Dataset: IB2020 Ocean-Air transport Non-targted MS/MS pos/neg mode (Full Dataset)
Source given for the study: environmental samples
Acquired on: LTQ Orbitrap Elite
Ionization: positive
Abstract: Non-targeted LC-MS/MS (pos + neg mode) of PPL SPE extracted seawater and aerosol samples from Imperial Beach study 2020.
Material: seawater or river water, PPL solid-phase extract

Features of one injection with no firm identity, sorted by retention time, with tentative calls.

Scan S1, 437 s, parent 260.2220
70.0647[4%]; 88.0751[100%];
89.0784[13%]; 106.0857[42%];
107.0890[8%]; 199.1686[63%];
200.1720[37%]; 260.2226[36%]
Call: Likely N,N-bis(2-hydroxyethyl)decanamide, CCCCCCCCCC(=O)N(CCO)CCO (C14H29NO3, [M+H]+). Class: Fatty Acyls. Estimated probability 0.75.
Structure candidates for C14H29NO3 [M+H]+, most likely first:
  N,N-bis(2-hydroxyethyl)decanamide, CCCCCCCCCC(=O)N(CCO)CCO, p=75%
  something else, p=25%
Annotated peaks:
  88.0751 = C4H10NO+
  106.0857 = C4H12NO2+ (*N(CCO)CCO)
  199.1686 = C12H23O2+ loss of C2H7NO
  260.2226 = precursor

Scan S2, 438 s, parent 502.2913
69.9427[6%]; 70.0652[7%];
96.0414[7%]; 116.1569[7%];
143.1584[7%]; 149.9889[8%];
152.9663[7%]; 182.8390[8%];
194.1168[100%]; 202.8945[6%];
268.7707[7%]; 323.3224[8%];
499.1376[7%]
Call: Ion formula probably C27H40N3O6+. Estimated probability 0.61.
Annotated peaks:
  70.0652 = C4H8N+
  194.1168 = C11H16NO2+

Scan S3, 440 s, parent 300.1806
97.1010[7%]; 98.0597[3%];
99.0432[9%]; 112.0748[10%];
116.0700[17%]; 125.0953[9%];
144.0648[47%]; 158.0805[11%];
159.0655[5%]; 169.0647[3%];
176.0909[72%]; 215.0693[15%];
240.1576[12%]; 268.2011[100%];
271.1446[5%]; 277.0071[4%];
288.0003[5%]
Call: The ion is C15H26NO5+. Class: Carboxylic acids and derivatives. Estimated probability 0.99.
Annotated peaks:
  97.1010 = C7H13+
  99.0432 = C5H7O2+
  112.0748 = C6H10NO+
  116.0700 = C5H10NO2+
  125.0953 = C8H13O+
  144.0648 = C6H10NO3+
  158.0805 = C7H12NO3+
  176.0909 = C7H14NO4+
  240.1576 = C13H22NO3+ loss of C2H4O2

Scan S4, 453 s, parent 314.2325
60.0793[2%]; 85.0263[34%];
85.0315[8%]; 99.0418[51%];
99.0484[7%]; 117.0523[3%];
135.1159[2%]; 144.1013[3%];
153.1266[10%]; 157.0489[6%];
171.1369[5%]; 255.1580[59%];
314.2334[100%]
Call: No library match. No confident formula. Precursor loses C3H9N to 255.1580. By mass alone: 171.1369 C10H19O2+, 157.0489 C7H9O4+, 153.1266 C10H17O+.

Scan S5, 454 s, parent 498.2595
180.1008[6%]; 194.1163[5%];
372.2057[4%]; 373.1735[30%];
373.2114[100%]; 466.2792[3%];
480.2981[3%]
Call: Ion formula probably C27H36N3O6+.

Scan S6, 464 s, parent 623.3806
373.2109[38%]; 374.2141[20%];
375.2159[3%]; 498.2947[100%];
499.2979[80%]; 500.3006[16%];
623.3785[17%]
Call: Ion formula probably C35H51N4O6+. Estimated probability 0.57.
Annotated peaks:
  373.2109 = C21H29N2O4+
  374.2141 = C16H30N4O6+•
  623.3785 = precursor

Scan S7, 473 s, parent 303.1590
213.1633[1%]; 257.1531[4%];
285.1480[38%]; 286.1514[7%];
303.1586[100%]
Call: C18H23O4+; most likely C18H22O4 as [M+H]+. No structure assigned.

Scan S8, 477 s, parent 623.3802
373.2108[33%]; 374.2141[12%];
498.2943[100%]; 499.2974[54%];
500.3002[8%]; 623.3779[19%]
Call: Ion formula probably C35H51N4O6+. Estimated probability 0.57.
Annotated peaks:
  373.2108 = C21H29N2O4+
  498.2943 = C28H40N3O5+
  623.3779 = precursor
